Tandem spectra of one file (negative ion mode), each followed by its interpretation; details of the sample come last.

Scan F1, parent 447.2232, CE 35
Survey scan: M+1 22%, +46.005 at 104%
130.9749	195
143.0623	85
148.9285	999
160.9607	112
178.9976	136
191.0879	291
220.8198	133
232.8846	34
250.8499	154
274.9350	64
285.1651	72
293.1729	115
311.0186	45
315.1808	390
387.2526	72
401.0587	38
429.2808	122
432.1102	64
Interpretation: Best ion formula, uncertain: C21H35O10-. Much of the strong signal is not assigned to this ion. Retention 53.3 min.

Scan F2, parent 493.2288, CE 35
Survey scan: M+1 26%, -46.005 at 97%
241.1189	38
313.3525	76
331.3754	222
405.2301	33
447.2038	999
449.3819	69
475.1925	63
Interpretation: Best ion formula, uncertain: C22H37O12-. Another ion of the same compound would help confirm this. Much of the strong signal is not assigned to this ion. Retention 53.3 min.

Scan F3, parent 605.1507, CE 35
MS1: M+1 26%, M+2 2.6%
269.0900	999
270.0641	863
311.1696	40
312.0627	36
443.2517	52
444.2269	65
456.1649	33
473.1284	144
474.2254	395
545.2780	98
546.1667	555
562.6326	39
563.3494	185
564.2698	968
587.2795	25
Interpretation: Best ion formula, uncertain: C28H29O15-. This scan alone may not settle the call. Much of the strong signal is not assigned to this ion. Retention 53.3 min.

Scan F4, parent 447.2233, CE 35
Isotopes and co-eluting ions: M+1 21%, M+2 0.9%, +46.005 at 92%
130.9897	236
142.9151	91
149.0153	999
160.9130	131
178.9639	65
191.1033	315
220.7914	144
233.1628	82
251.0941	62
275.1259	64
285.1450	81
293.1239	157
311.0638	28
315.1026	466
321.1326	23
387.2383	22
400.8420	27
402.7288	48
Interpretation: Best ion formula, uncertain: C21H35O10-. This scan alone may not settle the call. Much of the strong signal is not assigned to this ion. Retention 53.3 min.

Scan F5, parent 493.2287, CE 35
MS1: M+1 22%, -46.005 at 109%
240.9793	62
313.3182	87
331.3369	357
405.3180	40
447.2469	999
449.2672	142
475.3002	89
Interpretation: Best ion formula, uncertain: C22H37O12-. Another ion of the same compound would help confirm this. Much of the strong signal is not assigned to this ion. Retention 53.4 min.

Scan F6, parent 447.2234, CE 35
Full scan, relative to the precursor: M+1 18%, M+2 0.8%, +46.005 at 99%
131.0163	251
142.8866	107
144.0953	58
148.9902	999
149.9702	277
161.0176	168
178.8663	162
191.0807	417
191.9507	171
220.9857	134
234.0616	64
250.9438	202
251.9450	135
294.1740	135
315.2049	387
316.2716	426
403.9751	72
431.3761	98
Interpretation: Best ion formula, uncertain: C21H35O10-. This scan alone may not settle the call. Much of the strong signal is not assigned to this ion. Retention 53.4 min.

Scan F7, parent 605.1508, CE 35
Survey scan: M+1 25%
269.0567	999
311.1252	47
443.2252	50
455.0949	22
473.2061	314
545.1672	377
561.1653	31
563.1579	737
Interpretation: Best ion formula, uncertain: C28H29O15-. This scan alone may not settle the call. Much of the strong signal is not assigned to this ion. Retention 53.5 min.

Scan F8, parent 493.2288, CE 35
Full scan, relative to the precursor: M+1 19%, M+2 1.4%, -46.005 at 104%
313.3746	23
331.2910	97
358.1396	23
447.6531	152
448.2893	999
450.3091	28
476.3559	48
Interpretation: Best ion formula, uncertain: C22H37O12-. Another ion of the same compound would help confirm this. Much of the strong signal is not assigned to this ion. Retention 53.5 min.

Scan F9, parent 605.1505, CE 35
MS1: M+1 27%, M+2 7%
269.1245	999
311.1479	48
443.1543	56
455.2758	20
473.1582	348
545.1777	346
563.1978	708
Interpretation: Best ion formula, uncertain: C28H29O15-. This scan alone may not settle the call. Much of the strong signal is not assigned to this ion. Retention 53.5 min.

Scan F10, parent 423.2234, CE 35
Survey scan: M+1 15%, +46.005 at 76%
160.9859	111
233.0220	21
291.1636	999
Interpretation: Best ion formula, uncertain: C19H35O10-. Another ion of the same compound would help confirm this. Retention 53.8 min.

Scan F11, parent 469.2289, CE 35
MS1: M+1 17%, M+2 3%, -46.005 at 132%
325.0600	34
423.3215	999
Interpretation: Best ion formula, uncertain: C20H37O12-. This scan alone may not settle the call. Much of the strong signal is not assigned to this ion. Retention 53.8 min.

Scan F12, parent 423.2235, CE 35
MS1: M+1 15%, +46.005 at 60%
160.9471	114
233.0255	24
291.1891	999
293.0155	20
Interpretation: Best ion formula, uncertain: C19H35O10-. Another ion of the same compound would help confirm this. Much of the strong signal is not assigned to this ion. Retention 53.9 min.

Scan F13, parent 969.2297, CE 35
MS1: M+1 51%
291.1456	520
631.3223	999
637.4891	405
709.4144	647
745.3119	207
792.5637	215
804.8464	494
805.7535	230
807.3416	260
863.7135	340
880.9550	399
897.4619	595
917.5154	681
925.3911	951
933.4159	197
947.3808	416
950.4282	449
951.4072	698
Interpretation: Best ion formula, uncertain: C45H45O24-. Much of the strong signal is not assigned to this ion. Retention 53.9 min.

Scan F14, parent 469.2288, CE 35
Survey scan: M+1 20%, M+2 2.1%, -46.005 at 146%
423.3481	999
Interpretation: Best ion formula, uncertain: C20H37O12-. This scan alone may not settle the call. Much of the strong signal is not assigned to this ion. Retention 53.9 min.

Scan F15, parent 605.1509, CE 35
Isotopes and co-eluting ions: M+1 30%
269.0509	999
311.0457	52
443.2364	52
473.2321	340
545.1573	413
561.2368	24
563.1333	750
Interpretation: Best ion formula, uncertain: C28H29O15-. This scan alone may not settle the call. Much of the strong signal is not assigned to this ion. Retention 53.9 min.

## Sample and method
Listed for the study as a whole: Petroselinum crispum, blank sample
MS platform: LTQ-FT (Thermo Fisher Scientific)
Sample metadata: treatment: greenhouse grown; organism: Petroselinum crispum; tissue: shoot
Data set: LC-MS analysis of parsley
Accession: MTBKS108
